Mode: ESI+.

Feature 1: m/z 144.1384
strong (>30%): 144.1385 [precursor]
medium (5-30%): 58.0656 [C3H8N+ loss of C5H10O] 72.0810 [C4H10N+ loss of C4H8O] 74.0966 [C4H12N+ loss of C4H6O] 84.9599 98.0966 [C6H12N+ loss of C2H6O] 100.1123 [C6H14N+ loss of C2H4O] 102.9704 116.9721
weak (<5%): 56.0499 [C3H6N+ loss of C5H12O] 56.9653 57.9353 70.0655 [C4H8N+ loss of C4H10O] 71.0495 81.0698 86.0965 [C5H12N+ loss of C3H6O] 115.1189 116.1070 [C6H14NO+ loss of C2H4] 117.9147 117.9796 120.9808 126.1280
Annotation: Composition C8H18NO+; not identified further. Eluted at 0.5 min.
Chance of each structure for C8H17NO [M+H]+: 0.41 3-(diethylamino)butan-2-one, CCN(CC)C(C)C(C)=O | 0.59 other

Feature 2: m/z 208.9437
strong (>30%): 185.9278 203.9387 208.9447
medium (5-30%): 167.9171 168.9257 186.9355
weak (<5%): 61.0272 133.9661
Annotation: Reads as inorganic or metal-containing ion. Eluted at 0.5 min.

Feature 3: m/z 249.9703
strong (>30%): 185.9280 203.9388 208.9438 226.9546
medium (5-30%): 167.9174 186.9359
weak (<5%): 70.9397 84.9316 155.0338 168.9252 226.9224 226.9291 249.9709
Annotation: Reads as inorganic or metal-containing ion. Eluted at 0.5 min.

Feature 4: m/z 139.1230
strong (>30%): 139.1232 [precursor]
medium (5-30%): 56.9652 70.0654 [C4H8N+ loss of C4H7N] 97.0760 [C5H9N2+ loss of C3H6] 98.0964 [C6H12N+ loss of C2H3N] 111.0918 [C6H11N2+ loss of C2H4]
weak (<5%): 81.0700 [C6H9+ loss of C2H6N2] 95.9433 97.9915 113.9634
Annotation: Composition C8H15N2+; not identified further. Eluted at 0.5 min.

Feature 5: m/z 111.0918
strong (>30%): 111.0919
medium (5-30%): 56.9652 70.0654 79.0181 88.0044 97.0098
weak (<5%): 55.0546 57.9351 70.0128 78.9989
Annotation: Tentative composition C6H11N2+. Eluted at 0.5 min.

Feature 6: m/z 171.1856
strong (>30%): 100.1122 [C6H14N+ loss of C4H9N] 142.1466
medium (5-30%): 72.0809 [C4H10N+ loss of C6H13N] 88.9527 113.1073 [C6H13N2+ loss of C4H10] 171.1857 [precursor]
weak (<5%): 68.9522 72.0447 86.0967 87.0528 89.0712 127.9881 128.9503
Annotation: C10H23N2+; most likely C10H22N2 as [M+H]+. No structure assigned. Eluted at 0.5 min.
Chance of each structure for C10H22N2 [M+H]+: 0.17 N,N,N',N'-tetraethylethene-1,2-diamine, CCN(C=CN(CC)CC)CC | 0.83 other

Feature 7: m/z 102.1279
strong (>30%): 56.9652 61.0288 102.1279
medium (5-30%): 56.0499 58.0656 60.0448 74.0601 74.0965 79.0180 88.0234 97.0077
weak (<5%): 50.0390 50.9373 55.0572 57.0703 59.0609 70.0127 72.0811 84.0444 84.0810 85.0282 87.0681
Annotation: C6H16N+; most likely C6H15N as [M+H]+. No structure assigned. Eluted at 0.6 min.

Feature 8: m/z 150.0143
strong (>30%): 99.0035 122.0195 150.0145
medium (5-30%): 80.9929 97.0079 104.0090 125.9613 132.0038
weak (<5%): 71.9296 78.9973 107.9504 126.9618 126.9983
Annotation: Mass differences fit H2O to 132.0038, CO to 122.0195. No confident formula. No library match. Eluted at 0.6 min.

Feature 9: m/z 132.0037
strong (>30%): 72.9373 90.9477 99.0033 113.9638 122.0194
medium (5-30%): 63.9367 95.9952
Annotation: Reads as inorganic or metal-containing ion. Eluted at 0.8 min.

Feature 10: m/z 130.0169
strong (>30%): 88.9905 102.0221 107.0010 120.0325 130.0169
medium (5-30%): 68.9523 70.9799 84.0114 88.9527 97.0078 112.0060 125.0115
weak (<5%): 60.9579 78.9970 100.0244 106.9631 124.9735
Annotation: Mass differences fit CO to 102.0221, CH2O2 to 84.0114. No confident formula. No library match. Eluted at 1.0 min.

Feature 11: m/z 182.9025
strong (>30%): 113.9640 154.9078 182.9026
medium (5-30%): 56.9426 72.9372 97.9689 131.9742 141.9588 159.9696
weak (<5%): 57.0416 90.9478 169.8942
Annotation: Reads as inorganic or metal-containing ion. Eluted at 1.0 min.

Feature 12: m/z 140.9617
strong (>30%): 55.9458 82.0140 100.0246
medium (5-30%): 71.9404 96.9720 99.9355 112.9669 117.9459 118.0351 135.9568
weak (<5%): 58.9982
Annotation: Reads as inorganic or metal-containing ion. A better scan would help confirm this. Eluted at 1.1 min.

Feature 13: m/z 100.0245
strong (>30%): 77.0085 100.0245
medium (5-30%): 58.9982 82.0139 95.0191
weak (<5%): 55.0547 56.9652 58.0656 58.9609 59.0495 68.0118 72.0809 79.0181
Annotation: Probably not a sample metabolite as such: magnesium adduct ion, MgC2H6NO2+. Eluted at 1.1 min.

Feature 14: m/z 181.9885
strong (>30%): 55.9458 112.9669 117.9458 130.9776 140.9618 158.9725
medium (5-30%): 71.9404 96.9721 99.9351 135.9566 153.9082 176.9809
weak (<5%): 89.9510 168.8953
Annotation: Reads as inorganic or metal-containing ion. Eluted at 1.1 min.

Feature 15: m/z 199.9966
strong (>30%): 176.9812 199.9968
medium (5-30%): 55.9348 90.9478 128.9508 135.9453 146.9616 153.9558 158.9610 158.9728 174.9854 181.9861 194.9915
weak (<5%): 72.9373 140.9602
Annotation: Reads as inorganic or metal-containing ion. Eluted at 1.1 min.

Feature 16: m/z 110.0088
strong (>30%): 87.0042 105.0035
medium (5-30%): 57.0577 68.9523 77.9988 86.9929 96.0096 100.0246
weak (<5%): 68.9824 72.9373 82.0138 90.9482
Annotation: Probably not a sample metabolite as such: magnesium adduct ion, MgC3H4NO2+. Eluted at 1.1 min.

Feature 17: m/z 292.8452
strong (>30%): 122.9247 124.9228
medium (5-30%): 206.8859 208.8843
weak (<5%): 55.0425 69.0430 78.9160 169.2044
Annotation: Reads as inorganic or metal-containing ion. Eluted at 1.2 min.

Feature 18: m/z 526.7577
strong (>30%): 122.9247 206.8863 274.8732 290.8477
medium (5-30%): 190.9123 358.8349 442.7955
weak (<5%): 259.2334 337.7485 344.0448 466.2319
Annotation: Reads as inorganic or metal-containing ion. Eluted at 1.2 min.

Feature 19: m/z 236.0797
strong (>30%): 149.0115 [C5H6KN2O+ loss of C4H9NO] 236.0798 [precursor]
medium (5-30%): 177.0666 192.0899 [C8H15KN3+ loss of CO2]
weak (<5%): 57.9152 75.9809 117.9900 133.0161 [C5H6KN2+]
Annotation: Tentatively Hercynine, C[N+](C)(C)C(Cc1cnc[nH]1)C(=O)[O-] (C9H15N3O2, [M+K]+). Likely class: Carboxylic acids and derivatives. Another ion of the same compound would help confirm this. Eluted at 1.2 min.

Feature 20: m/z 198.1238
strong (>30%): 95.0606 [C5H7N2+] 154.1341 [C8H16N3+ loss of CO2]
medium (5-30%): 60.0812 [C3H10N+ protonated trimethylamine] 68.0498 [C4H6N+] 198.1239 [precursor]
Annotation: Likely Hercynine, C[N+](C)(C)C(Cc1cnc[nH]1)C(=O)[O-] (C9H15N3O2, [M+H]+). Eluted at 1.2 min.
Chance of each structure for C9H15N3O2 [M+H]+: 0.71 Hercynine, C[N+](C)(C)C(Cc1cnc[nH]1)C(=O)[O-] | 0.29 other

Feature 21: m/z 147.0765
strong (>30%): 88.0395 [C3H6NO2+ loss of C2H5NO] 124.0152
medium (5-30%): 60.0448 [C2H6NO+ loss of C3H5NO2] 87.0555 [C3H7N2O+ loss of C2H4O2] 112.0396 [C5H6NO2+ loss of H2O + NH3] 130.0501 [C5H8NO3+ loss of NH3] 142.0258 147.0766 [precursor]
weak (<5%): 70.0290 [C3H4NO+ loss of C2H7NO2] 97.0079 99.0035 128.9510
Annotation: C5H11N2O3+; most likely C5H10N2O3 as [M+H]+. No structure assigned. Eluted at 1.2 min.
Chance of each structure for C5H10N2O3 [M+H]+: 0.18 3-acetamido-3-aminopropanoic acid, CC(=O)NC(N)CC(=O)O | 0.14 3,5-diamino-5-oxopentanoic acid, NC(=O)CC(N)CC(=O)O | 0.68 other

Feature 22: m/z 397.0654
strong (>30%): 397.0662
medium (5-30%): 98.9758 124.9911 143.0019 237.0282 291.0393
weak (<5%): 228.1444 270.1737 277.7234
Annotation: Probably not a sample metabolite as such: calcium adduct ion, CaC12H21O12+. Eluted at 1.3 min.

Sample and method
Organism: Camellia sinensis
Instrument: Thermo Q-Exactive Focus
Time: 4 years storage
Material: dark tea leaves
Factory: Guangxi Wuzhou Maosheng Tea Industry Co. Ltd
Treatment: Liubao tea
Project: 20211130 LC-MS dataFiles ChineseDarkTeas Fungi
